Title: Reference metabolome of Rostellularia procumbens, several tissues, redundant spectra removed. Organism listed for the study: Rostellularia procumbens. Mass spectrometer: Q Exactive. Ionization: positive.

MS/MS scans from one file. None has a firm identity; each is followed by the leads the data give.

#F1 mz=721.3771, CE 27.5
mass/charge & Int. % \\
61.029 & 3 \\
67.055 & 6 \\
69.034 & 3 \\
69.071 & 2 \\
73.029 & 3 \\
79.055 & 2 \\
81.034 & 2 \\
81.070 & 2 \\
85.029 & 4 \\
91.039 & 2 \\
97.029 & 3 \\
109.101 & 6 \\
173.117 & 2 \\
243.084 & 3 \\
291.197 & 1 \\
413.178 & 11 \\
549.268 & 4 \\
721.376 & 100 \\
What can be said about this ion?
Small ions: 173.117 C9H17O3+, 109.101 C8H13+, 97.029 C5H5O2+, 91.039 C3H7O3+, 81.070 C6H9+.

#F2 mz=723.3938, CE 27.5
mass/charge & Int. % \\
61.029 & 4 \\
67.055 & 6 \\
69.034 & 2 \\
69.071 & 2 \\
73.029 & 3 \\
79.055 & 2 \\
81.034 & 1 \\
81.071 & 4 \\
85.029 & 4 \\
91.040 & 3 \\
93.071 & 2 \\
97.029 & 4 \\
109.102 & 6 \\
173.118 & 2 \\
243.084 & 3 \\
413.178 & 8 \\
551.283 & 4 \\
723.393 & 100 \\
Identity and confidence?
Small ions: 173.118 C9H17O3+, 109.102 C8H13+, 97.029 C5H5O2+, 85.029 C4H5O2+.

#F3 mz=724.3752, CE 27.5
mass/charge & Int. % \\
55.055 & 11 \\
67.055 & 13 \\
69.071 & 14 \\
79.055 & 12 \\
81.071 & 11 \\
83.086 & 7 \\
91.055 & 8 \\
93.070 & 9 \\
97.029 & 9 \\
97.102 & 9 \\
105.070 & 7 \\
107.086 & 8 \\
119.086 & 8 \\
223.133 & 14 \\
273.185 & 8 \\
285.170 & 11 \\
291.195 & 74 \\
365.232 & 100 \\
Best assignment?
Ion C33H58NO16+, likely [M+NH4]+ of C33H54O16; structure open.
Fragment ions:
  365.232 C21H33O5+
  291.195 C18H27O3+
  285.170 C15H25O5+
  273.185 C18H25O2+
  223.133 C13H19O3+
  119.086 C9H11+
  107.086 C8H11+
  105.070 C8H9+
  97.102 C7H13+
  97.029 C5H5O2+
  93.070 C7H9+
  91.055 C7H7+
  83.086 C6H11+
  81.071 C6H9+
  79.055 C6H7+
  69.071 C5H9+
  67.055 C5H7+
  55.055 C4H7+

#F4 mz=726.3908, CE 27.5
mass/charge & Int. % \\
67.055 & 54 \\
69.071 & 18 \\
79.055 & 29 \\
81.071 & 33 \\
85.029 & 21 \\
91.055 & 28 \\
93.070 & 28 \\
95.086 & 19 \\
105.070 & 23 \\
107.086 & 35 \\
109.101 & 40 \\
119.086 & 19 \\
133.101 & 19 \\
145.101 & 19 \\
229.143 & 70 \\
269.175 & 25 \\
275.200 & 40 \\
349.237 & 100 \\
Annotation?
Small ions: 145.101 C11H13+, 133.101 C10H13+, 119.086 C9H11+, 109.101 C8H13+, 107.086 C8H11+, 105.070 C8H9+, 95.086 C7H11+, 93.070 C7H9+, 91.055 C7H7+, 85.029 C4H5O2+. Often a marker: 91.055 (benzyl or tropylium); isomers are possible.

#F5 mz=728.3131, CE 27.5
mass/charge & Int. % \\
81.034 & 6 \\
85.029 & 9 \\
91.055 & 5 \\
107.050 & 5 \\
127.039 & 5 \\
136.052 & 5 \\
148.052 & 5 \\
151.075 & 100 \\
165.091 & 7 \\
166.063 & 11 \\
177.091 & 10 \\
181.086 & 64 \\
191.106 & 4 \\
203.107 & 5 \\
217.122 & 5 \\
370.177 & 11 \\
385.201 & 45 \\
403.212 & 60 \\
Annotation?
Ion formula probably C34H50NO16+.
Fragment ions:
  403.212 C23H31O6+
  385.201 C23H29O5+
  370.177 C22H26O5+•
  217.122 C14H17O2+
  203.107 C13H15O2+
  191.106 C12H15O2+
  181.086 C10H13O3+
  177.091 C11H13O2+
  166.063 C9H10O3+•
  165.091 C10H13O2+
  151.075 C9H11O2+
  127.039 C6H7O3+
  107.050 C7H7O+
  91.055 C7H7+
  85.029 C4H5O2+
  81.034 C5H5O+

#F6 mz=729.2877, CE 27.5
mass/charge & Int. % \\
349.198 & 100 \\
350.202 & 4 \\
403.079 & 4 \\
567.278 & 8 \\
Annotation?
Candidate ion formulas, none certain: C39H46NaO12+ 0.53. Top candidate: [M+Na]+ of C39H46O12. Under C39H46NaO12+: fragments: 403.079 C21H16NaO7+, 349.198 C18H30NaO5+.

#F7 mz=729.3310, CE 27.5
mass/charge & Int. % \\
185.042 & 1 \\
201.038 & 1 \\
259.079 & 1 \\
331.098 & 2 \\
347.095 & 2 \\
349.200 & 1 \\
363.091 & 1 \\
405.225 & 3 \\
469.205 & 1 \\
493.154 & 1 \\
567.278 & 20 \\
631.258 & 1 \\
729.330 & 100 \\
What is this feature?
Ion C33H54NaO16+, likely [M+Na]+ of C33H54O16; structure open.
Fragment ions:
  729.330 C33H54NaO16+ (precursor)
  567.278 C27H44NaO11+ (loss of C6H10O5)
  405.225 C21H34NaO6+
  363.091 C12H20NaO11+
  347.095 C12H20NaO10+
  259.079 C9H16NaO7+
  185.042 C6H10NaO5+

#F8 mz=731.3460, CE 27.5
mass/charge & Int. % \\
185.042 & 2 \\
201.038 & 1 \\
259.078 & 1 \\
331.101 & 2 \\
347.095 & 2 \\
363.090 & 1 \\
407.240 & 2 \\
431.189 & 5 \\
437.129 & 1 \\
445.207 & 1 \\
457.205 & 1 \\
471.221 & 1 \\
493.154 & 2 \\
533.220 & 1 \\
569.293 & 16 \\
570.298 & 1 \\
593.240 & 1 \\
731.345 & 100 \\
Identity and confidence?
Ion C33H56NaO16+, likely [M+Na]+ of C33H56O16; structure open.
Fragment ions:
  731.345 C33H56NaO16+ (precursor)
  569.293 C27H46NaO11+ (loss of C6H10O5)
  533.220 C22H38NaO13+ (loss of C11H18O3)
  493.154 C18H30NaO14+
  471.221 C21H36NaO10+
  457.205 C20H34NaO10+
  445.207 C21H33O10+
  437.129 C17H25O13+
  431.189 C18H32NaO10+
  407.240 C21H36NaO6+
  363.090 C12H20NaO11+
  347.095 C12H20NaO10+
  331.101 C12H20NaO9+
  259.078 C9H16NaO7+
  201.038 C6H10NaO6+
  185.042 C6H10NaO5+

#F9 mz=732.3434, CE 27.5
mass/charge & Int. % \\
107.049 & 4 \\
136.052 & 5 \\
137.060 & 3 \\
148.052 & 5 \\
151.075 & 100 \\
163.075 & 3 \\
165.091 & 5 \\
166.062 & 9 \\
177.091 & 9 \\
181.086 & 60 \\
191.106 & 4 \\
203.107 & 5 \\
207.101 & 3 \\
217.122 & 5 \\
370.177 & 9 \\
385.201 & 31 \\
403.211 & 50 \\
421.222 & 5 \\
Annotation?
Ion formula probably C34H54NO16+.
Fragment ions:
  421.222 C23H33O7+
  403.211 C23H31O6+
  385.201 C23H29O5+
  217.122 C14H17O2+
  203.107 C13H15O2+
  181.086 C10H13O3+
  177.091 C11H13O2+
  165.091 C10H13O2+
  151.075 C9H11O2+
  107.049 C7H7O+

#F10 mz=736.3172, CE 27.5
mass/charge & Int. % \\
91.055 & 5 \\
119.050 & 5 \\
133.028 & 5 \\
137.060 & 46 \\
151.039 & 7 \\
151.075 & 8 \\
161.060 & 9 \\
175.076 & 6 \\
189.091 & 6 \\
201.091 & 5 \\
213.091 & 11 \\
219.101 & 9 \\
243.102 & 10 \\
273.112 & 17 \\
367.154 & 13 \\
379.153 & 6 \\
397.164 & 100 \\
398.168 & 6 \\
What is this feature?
Candidate ion formulas, none certain: C36H50NO15+ 0.58. Under C36H50NO15+: fragments: 397.164 C23H25O6+, 367.154 C22H23O5+, 273.112 C16H17O4+, 243.102 C15H15O3+, 219.101 C13H15O3+, 213.091 C14H13O2+, 201.091 C13H13O2+, 189.091 C12H13O2+, 175.076 C11H11O2+, 161.060 C10H9O2+, 151.075 C9H11O2+, 151.039 C8H7O3+, 137.060 C8H9O2+, 133.028 C8H5O2+, 119.050 C8H7O+, 91.055 C7H7+.

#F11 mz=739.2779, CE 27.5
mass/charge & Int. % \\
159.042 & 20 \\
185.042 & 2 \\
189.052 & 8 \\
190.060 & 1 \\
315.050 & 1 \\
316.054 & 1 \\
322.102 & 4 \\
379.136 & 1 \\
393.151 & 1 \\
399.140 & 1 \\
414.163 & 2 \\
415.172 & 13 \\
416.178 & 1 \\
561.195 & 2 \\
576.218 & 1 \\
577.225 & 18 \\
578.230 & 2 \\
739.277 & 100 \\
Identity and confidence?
Ion formula probably C33H48NaO17+.
Fragment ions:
  739.277 C33H48NaO17+ (precursor)
  577.225 C27H38NaO12+ (loss of C6H10O5)
  561.195 C26H34NaO12+ (loss of C7H14O5)
  415.172 C21H28NaO7+
  399.140 C29H19O2+
  393.151 C18H26NaO8+
  379.136 C17H24NaO8+
  322.102 C14H19NaO7+•
  315.050 C16H11O7+
  189.052 C9H10NaO3+
  185.042 C6H10NaO5+
  159.042 C8H8NaO2+

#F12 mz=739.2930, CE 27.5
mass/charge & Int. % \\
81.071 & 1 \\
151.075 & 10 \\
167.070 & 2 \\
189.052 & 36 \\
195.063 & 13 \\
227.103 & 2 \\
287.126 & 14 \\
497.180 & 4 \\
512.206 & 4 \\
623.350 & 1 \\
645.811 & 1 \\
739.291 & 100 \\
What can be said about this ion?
Unknown.

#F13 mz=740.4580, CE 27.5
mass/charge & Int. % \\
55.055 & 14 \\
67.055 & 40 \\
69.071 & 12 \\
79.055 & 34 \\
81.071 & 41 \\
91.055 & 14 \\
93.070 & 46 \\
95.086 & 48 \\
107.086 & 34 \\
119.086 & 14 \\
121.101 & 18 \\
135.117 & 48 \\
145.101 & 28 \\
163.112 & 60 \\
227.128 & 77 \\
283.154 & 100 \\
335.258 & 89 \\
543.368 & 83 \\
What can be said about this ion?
Ion formula probably C39H66NO12+.
Fragment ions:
  543.368 C33H51O6+ (loss of C6H15NO6)
  335.258 C21H35O3+
  283.154 C15H23O5+
  227.128 C12H19O4+
  163.112 C11H15O+
  145.101 C11H13+
  135.117 C10H15+
  121.101 C9H13+
  119.086 C9H11+
  107.086 C8H11+
  95.086 C7H11+
  93.070 C7H9+
  91.055 C7H7+
  81.071 C6H9+
  79.055 C6H7+
  69.071 C5H9+
  67.055 C5H7+
  55.055 C4H7+

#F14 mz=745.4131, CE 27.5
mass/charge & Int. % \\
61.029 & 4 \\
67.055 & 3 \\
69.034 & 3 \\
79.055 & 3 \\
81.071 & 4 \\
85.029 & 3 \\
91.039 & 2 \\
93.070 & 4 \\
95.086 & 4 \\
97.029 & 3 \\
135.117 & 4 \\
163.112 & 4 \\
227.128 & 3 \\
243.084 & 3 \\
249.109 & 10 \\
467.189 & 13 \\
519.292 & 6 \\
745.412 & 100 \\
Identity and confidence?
Ion formula probably C39H62NaO12+.
Fragment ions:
  745.412 C39H62NaO12+ (precursor)
  519.292 C27H44NaO8+
  467.189 C21H32NaO10+
  249.109 C12H18NaO4+
  243.084 C9H16NaO6+
  227.128 C12H19O4+
  163.112 C11H15O+
  135.117 C10H15+
  97.029 C5H5O2+
  95.086 C7H11+
  93.070 C7H9+
  91.039 C3H7O3+
  85.029 C4H5O2+
  81.071 C6H9+
  79.055 C6H7+
  69.034 C4H5O+
  67.055 C5H7+
  61.029 C2H5O2+

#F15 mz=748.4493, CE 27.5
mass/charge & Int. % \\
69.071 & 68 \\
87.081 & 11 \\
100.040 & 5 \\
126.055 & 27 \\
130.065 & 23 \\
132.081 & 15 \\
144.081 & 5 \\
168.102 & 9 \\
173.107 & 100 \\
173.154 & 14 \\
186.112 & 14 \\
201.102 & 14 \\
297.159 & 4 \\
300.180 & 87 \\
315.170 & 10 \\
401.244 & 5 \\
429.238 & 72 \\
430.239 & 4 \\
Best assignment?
Small ions: 173.154 C10H21O2+, 173.107 C11H13N2+, 144.081 C10H10N+, 132.081 C9H10N+, 130.065 C9H8N+, 126.055 C6H8NO2+, 100.040 C4H6NO2+, 87.081 C5H11O+. Often a marker: 130.065 (indole methylene); isomers are possible.

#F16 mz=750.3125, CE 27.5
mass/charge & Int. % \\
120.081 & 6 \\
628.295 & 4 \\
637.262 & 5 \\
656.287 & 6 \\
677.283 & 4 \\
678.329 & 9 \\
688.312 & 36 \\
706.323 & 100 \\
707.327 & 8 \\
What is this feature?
Neutral losses: CO2 to 706.323. Small ions: 120.081 C8H10N+. Candidate ion formulas, none certain: C41H52NO8S2+ 0.45.

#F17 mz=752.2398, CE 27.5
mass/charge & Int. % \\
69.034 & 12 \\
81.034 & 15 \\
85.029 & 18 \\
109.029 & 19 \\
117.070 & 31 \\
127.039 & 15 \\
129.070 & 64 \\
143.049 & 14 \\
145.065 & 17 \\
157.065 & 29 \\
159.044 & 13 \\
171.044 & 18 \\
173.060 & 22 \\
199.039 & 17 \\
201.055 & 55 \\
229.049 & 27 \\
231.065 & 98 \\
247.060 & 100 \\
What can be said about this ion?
Ion C34H42NO18+, likely [M+NH4]+ of C34H38O18; structure open.
Fragment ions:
  247.060 C13H11O5+
  231.065 C13H11O4+
  229.049 C13H9O4+
  201.055 C12H9O3+
  199.039 C12H7O3+
  173.060 C11H9O2+
  171.044 C11H7O2+
  159.044 C10H7O2+
  157.065 C11H9O+
  145.065 C10H9O+
  143.049 C10H7O+
  129.070 C10H9+
  127.039 C6H7O3+
  117.070 C9H9+
  109.029 C6H5O2+
  85.029 C4H5O2+
  81.034 C5H5O+
  69.034 C4H5O+

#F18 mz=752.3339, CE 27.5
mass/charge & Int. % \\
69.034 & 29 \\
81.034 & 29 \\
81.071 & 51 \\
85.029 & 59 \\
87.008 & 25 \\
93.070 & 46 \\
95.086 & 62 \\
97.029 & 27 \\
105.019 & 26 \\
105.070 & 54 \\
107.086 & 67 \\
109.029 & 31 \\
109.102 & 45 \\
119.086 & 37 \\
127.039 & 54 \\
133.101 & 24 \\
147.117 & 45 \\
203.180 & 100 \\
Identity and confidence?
Ion C33H54NO18+, likely [M+NH4]+ of C33H50O18; structure open.
Fragment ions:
  203.180 C15H23+
  147.117 C11H15+
  133.101 C10H13+
  127.039 C6H7O3+
  119.086 C9H11+
  109.102 C8H13+
  109.029 C6H5O2+
  107.086 C8H11+
  105.070 C8H9+
  105.019 C3H5O4+
  97.029 C5H5O2+
  95.086 C7H11+
  93.070 C7H9+
  87.008 C3H3O3+
  85.029 C4H5O2+
  81.071 C6H9+
  81.034 C5H5O+
  69.034 C4H5O+

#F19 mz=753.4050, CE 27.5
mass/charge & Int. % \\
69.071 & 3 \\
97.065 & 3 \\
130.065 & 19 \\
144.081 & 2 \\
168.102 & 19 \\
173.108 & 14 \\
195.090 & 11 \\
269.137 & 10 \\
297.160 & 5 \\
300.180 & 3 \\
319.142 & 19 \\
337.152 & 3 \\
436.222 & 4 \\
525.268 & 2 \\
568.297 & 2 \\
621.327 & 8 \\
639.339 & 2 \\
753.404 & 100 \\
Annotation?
Small ions: 173.108 C11H13N2+, 168.102 C9H14NO2+, 144.081 C10H10N+, 130.065 C9H8N+, 97.065 C6H9O+. Often a marker: 130.065 (indole methylene); isomers are possible.

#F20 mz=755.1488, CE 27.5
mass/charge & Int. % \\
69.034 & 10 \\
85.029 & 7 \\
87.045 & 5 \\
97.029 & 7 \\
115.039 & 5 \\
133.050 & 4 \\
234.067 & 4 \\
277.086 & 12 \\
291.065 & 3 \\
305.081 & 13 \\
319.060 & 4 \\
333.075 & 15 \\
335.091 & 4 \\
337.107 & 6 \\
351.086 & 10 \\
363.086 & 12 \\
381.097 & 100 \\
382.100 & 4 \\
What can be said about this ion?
Ion formula probably C32H35O19S+.
Fragment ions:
  381.097 C21H17O7+
  363.086 C21H15O6+
  351.086 C20H15O6+
  337.107 C20H17O5+
  333.075 C20H13O5+
  305.081 C19H13O4+
  277.086 C18H13O3+
  115.039 C5H7O3+
  97.029 C5H5O2+
  87.045 C4H7O2+
  85.029 C4H5O2+
  69.034 C4H5O+

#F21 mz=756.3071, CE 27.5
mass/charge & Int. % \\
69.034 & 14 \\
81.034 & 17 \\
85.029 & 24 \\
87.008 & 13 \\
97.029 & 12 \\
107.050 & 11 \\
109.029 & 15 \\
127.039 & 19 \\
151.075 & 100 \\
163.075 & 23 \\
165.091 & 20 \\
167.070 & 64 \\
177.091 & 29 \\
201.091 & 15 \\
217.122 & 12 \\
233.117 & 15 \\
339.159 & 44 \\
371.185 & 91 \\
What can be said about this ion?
Ion C35H50NO17+, likely [M+NH4]+ of C35H46O17; structure open.
Fragment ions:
  371.185 C22H27O5+
  339.159 C21H23O4+
  233.117 C14H17O3+
  217.122 C14H17O2+
  201.091 C13H13O2+
  177.091 C11H13O2+
  167.070 C9H11O3+
  165.091 C10H13O2+
  163.075 C10H11O2+
  151.075 C9H11O2+
  127.039 C6H7O3+
  109.029 C6H5O2+
  107.050 C7H7O+
  97.029 C5H5O2+
  87.008 C3H3O3+
  85.029 C4H5O2+
  81.034 C5H5O+
  69.034 C4H5O+

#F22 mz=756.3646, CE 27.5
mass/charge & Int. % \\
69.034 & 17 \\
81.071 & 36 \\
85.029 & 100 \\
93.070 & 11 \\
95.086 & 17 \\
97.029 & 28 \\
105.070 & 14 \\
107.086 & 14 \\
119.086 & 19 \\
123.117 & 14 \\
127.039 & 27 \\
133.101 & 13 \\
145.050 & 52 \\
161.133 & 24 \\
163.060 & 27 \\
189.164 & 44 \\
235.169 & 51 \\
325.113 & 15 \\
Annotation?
Small ions: 163.060 C6H11O5+, 161.133 C12H17+, 145.050 C6H9O4+, 133.101 C10H13+, 127.039 C6H7O3+, 123.117 C9H15+, 119.086 C9H11+, 107.086 C8H11+, 105.070 C8H9+, 97.029 C5H5O2+, 95.086 C7H11+, 93.070 C7H9+. Often a marker: 163.060 (hexose oxonium); isomers are possible.

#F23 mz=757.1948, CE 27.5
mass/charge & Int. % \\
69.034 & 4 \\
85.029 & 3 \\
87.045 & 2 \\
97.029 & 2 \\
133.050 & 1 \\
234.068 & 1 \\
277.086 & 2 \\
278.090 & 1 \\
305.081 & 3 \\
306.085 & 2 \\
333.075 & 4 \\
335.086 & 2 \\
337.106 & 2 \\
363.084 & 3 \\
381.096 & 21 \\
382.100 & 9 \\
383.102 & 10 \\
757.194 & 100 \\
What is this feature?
Small ions: 133.050 C5H9O4+, 97.029 C5H5O2+, 85.029 C4H5O2+.

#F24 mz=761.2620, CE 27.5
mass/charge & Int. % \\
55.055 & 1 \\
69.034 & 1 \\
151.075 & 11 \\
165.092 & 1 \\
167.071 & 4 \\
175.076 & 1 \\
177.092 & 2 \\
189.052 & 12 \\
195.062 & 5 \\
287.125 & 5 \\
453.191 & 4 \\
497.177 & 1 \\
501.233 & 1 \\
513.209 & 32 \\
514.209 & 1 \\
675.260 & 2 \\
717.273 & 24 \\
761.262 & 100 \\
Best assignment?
Ion formula probably C35H46NaO17+.
Fragment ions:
  761.262 C35H46NaO17+ (precursor)
  717.273 C34H46NaO15+ (loss of CO2)
  513.209 C26H34NaO9+
  453.191 C26H29O7+
  287.125 C15H20NaO4+
  195.062 C8H12NaO4+
  189.052 C9H10NaO3+
  177.092 C11H13O2+
  175.076 C11H11O2+
  167.071 C9H11O3+
  151.075 C9H11O2+

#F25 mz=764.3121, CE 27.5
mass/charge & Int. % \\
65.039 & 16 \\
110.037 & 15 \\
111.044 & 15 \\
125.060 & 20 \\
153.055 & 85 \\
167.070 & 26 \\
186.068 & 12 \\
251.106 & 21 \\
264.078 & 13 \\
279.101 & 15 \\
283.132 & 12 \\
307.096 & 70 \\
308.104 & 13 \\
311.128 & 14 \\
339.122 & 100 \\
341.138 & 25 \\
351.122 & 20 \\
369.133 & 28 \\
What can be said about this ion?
[M+NH4]+ of C37H46O16; a weak lead is COc1cc(C(O)C(CO)Oc2c(OC)cc(C3Oc4c(OC)cc(C=CCO)cc4C3COC3OC(CO)C(O)C(O)C3O)cc2OC)ccc1O or something close to it.
Fragment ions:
  369.133 C21H21O6+
  351.122 C21H19O5+
  341.138 C20H21O5+
  339.122 C20H19O5+
  311.128 C19H19O4+
  307.096 C19H15O4+
  283.132 C18H19O3+
  279.101 C18H15O3+
  264.078 C17H12O3+•
  251.106 C17H15O2+
  186.068 C12H10O2+•
  167.070 C9H11O3+
  153.055 C8H9O3+
  125.060 C7H9O2+
  111.044 C6H7O2+
  110.037 C6H6O2+•
  65.039 C5H5+
